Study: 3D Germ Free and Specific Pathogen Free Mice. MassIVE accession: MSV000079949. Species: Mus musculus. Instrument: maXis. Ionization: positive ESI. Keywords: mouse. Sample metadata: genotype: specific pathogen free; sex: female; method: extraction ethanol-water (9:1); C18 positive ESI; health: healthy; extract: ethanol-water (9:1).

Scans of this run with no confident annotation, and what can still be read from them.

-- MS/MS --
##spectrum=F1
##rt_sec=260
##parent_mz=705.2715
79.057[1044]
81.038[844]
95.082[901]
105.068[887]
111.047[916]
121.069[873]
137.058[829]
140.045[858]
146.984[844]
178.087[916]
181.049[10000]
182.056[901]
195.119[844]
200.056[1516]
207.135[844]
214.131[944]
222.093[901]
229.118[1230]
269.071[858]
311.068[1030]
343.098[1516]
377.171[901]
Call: Fragments with one fitting formula: 140.045 C5H6N3O2+. Formula: undetermined. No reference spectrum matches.

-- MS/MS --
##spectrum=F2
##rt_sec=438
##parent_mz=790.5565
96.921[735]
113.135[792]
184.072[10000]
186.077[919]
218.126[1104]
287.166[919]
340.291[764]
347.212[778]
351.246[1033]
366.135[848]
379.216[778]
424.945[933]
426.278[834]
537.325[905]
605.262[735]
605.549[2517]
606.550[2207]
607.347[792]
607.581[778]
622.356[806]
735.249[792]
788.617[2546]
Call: Likely the lipid PS 36:1 (C42H80NO10P, [M+H]+).
Fragment ions: 184.072: C5H15NO4P+; 287.166: C18H23O3+; 605.549: C39H73O4+

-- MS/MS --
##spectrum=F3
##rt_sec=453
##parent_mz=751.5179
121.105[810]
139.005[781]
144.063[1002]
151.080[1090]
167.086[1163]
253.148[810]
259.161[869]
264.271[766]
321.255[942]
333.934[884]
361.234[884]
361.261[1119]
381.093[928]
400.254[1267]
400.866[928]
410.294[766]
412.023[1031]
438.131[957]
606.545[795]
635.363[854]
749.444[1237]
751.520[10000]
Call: Best ion formula, uncertain: C37H76NaO13+. Another ion of the same compound would help confirm this.
